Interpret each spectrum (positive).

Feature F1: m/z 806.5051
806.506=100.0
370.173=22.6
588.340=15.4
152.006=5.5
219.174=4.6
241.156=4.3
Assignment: Tentatively CC(C)Cc1cc(Cn2c(=O)n(Cc3cc(CC(C)C)c(O)c(C(C)(C)C)c3)c(=O)n(Cc3cc(CC(C)C)c(O)c(C(C)(C)C)c3)c2=O)cc(C(C)(C)C)c1O or a related isomer (C48H69N3O6, [M+Na]+). Likely class: Benzene and substituted derivatives. RT 851 s.
Peaks:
- 806.506 C48H69N3NaO6+ (precursor)
- 370.173 C18H25N3NaO4+
- 241.156 C15H22NaO+
- 219.174 C15H23O+
- 152.006 C3H3N3NaO3+
Structure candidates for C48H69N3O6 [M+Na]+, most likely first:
- 0.30 Irganox 3114, CC(C)(C)c1cc(Cn2c(=O)n(Cc3cc(C(C)(C)C)c(O)c(C(C)(C)C)c3)c(=O)n(Cc3cc(C(C)(C)C)c(O)c(C(C)(C)C)c3)c2=O)cc(C(C)(C)C)c1O
- 0.03 CC(C)Cc1cc(Cn2c(=O)n(Cc3cc(CC(C)C)c(O)c(C(C)(C)C)c3)c(=O)n(Cc3cc(CC(C)C)c(O)c(C(C)(C)C)c3)c2=O)cc(C(C)(C)C)c1O
- 0.67 other

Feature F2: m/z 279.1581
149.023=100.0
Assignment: C16H23O4+; most likely C16H22O4 as [M+H]+. No structure assigned. Likely class: Benzene and substituted derivatives. This scan alone may not settle the call. RT 792 s.
Peaks:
- 149.023 C8H5O3+
Structure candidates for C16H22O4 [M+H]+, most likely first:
- 0.29 Dibutyl phthalate, CCCCOC(=O)c1ccccc1C(=O)OCCCC
- 0.06 Octyl hydrogen phthalate, CCCCCCCCOC(=O)c1ccccc1C(=O)O
- 0.05 Diisobutyl phthalate, CC(C)COC(=O)c1ccccc1C(=O)OCC(C)C
- 0.60 other

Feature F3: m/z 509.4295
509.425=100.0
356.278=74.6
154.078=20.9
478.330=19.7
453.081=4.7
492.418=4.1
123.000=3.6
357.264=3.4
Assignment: Tentative formulas, best first: C30H57N2O4+ (score 0.21, explains 41%). RT 793 s.

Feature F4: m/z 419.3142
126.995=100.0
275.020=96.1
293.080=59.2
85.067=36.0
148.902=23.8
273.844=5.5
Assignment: Ion formula C26H43O4+; adduct and structure open. This scan alone may not settle the call. Much of the strong signal is not assigned to this ion. RT 791 s.

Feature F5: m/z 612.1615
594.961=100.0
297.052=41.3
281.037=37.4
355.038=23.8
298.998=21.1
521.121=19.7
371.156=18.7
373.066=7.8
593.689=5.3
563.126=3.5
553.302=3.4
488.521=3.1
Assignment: Reads as siloxane background ion. This scan alone may not settle the call. RT 849 s.

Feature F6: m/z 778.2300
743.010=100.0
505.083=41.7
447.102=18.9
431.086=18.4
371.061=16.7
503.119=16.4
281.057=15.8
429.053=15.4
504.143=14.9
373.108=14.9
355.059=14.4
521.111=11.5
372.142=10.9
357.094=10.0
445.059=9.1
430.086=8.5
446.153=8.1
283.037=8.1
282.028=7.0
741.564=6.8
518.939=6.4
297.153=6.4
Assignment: Reads as siloxane background ion. This scan alone may not settle the call. RT 809 s.

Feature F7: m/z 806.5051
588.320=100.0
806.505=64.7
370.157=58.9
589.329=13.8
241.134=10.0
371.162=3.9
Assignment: C48H69N3NaO6+; most likely C48H69N3O6 as [M+Na]+. No structure assigned. Likely class: Benzene and substituted derivatives. This scan alone may not settle the call. RT 851 s.
Peaks:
- 806.505 C48H69N3NaO6+ (precursor)
- 588.320 C36H43N3NaO3+
- 241.134 C15H17N2O+
Structure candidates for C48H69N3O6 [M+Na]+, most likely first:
- 0.30 Irganox 3114, CC(C)(C)c1cc(Cn2c(=O)n(Cc3cc(C(C)(C)C)c(O)c(C(C)(C)C)c3)c(=O)n(Cc3cc(C(C)(C)C)c(O)c(C(C)(C)C)c3)c2=O)cc(C(C)(C)C)c1O
- 0.70 other

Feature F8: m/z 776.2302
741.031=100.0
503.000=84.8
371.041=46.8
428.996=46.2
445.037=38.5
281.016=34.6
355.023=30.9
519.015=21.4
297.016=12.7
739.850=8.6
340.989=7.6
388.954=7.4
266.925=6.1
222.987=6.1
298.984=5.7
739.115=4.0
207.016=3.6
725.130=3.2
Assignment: Reads as siloxane background ion. This scan alone may not settle the call. RT 808 s.

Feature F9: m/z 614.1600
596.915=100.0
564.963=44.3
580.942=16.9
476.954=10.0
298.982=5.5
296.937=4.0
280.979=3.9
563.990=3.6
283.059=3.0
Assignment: Reads as siloxane background ion. This scan alone may not settle the call. RT 836 s.

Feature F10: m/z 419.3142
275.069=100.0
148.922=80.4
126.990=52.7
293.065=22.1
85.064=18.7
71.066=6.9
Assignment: Ion formula probably C26H43O4+. This scan alone may not settle the call. Much of the strong signal is not assigned to this ion. RT 854 s.

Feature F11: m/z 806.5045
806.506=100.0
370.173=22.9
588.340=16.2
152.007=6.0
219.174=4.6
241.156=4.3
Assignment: Tentatively CC(C)Cc1cc(Cn2c(=O)n(Cc3cc(CC(C)C)c(O)c(C(C)(C)C)c3)c(=O)n(Cc3cc(CC(C)C)c(O)c(C(C)(C)C)c3)c2=O)cc(C(C)(C)C)c1O or a related isomer (C48H69N3O6, [M+Na]+). RT 842 s.
Peaks:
- 806.506 C48H69N3NaO6+ (precursor)
- 241.156 C15H22NaO+
- 219.174 C15H23O+
- 152.007 C3H3N3NaO3+
Structure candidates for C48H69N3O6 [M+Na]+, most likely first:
- 0.30 Irganox 3114, CC(C)(C)c1cc(Cn2c(=O)n(Cc3cc(C(C)(C)C)c(O)c(C(C)(C)C)c3)c(=O)n(Cc3cc(C(C)(C)C)c(O)c(C(C)(C)C)c3)c2=O)cc(C(C)(C)C)c1O
- 0.03 CC(C)Cc1cc(Cn2c(=O)n(Cc3cc(CC(C)C)c(O)c(C(C)(C)C)c3)c(=O)n(Cc3cc(CC(C)C)c(O)c(C(C)(C)C)c3)c2=O)cc(C(C)(C)C)c1O
- 0.67 other

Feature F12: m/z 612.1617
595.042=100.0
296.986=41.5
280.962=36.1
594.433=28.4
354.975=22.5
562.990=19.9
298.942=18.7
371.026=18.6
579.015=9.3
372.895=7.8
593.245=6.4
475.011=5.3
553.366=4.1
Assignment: Reads as siloxane background ion. This scan alone may not settle the call. RT 840 s.

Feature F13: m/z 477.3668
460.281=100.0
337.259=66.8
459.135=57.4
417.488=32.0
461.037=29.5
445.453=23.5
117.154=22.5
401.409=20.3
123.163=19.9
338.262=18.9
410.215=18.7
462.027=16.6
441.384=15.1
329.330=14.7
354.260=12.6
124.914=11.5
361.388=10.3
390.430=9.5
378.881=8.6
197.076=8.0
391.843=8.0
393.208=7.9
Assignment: Ion formula probably C28H49N2O4+. This scan alone may not settle the call. Much of the strong signal is not assigned to this ion. RT 833 s.

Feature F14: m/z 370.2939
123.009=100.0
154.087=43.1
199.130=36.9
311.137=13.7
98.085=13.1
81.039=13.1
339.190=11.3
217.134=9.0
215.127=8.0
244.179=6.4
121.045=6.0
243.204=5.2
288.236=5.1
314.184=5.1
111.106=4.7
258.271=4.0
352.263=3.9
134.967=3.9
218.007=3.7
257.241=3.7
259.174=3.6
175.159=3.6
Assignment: Ion formula probably C21H40NO4+. This scan alone may not settle the call. RT 791 s.

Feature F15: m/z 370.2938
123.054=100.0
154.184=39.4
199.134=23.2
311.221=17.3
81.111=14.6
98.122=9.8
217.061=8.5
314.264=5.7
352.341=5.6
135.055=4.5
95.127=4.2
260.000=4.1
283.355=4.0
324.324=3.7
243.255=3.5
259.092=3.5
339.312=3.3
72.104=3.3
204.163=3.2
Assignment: Ion formula probably C21H40NO4+. RT 833 s.

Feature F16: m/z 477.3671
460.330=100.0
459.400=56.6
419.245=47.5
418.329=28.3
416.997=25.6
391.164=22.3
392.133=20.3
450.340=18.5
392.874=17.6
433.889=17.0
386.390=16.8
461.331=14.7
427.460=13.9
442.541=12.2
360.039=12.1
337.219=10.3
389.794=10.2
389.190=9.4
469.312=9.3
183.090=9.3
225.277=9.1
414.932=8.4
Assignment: Ion formula probably C28H49N2O4+. This scan alone may not settle the call. Much of the strong signal is not assigned to this ion. RT 786 s.

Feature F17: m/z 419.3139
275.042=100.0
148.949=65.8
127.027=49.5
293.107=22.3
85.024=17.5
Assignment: Ion formula C26H43O4+; adduct and structure open. This scan alone may not settle the call. Much of the strong signal is not assigned to this ion. RT 845 s.

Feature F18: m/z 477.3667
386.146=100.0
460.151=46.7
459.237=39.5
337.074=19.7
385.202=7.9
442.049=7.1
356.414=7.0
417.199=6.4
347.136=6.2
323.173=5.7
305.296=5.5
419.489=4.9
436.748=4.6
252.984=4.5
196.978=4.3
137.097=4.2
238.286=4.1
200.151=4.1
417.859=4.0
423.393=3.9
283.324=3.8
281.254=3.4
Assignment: Ion formula probably C28H49N2O4+. This scan alone may not settle the call. Much of the strong signal is not assigned to this ion. RT 795 s.

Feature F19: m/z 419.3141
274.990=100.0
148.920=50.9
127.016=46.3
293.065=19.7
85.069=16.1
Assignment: Ion formula C26H43O4+; adduct and structure open. This scan alone may not settle the call. Much of the strong signal is not assigned to this ion. RT 835 s.

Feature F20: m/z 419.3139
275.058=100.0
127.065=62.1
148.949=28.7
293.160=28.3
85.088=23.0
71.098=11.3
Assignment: Ion formula C26H43O4+; adduct and structure open. This scan alone may not settle the call. Much of the strong signal is not assigned to this ion. RT 815 s.

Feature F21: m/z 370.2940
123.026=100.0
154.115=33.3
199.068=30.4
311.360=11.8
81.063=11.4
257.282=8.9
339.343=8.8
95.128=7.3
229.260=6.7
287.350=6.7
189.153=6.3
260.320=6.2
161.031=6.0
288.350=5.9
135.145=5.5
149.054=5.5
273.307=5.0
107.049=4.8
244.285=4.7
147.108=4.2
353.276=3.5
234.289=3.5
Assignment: Ion formula probably C21H40NO4+. This scan alone may not settle the call. Much of the strong signal is not assigned to this ion. RT 807 s.

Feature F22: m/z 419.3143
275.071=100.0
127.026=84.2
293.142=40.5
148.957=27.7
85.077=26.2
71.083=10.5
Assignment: Ion formula probably C26H43O4+. This scan alone may not settle the call. Much of the strong signal is not assigned to this ion. RT 805 s.

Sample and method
Organism or sample type: Homo sapiens
MS platform: LTQ Velos ETD
Method: LC-MS/MS lipidomics, positive mode
Clinical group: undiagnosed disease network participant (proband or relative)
Material: blood plasma
Title: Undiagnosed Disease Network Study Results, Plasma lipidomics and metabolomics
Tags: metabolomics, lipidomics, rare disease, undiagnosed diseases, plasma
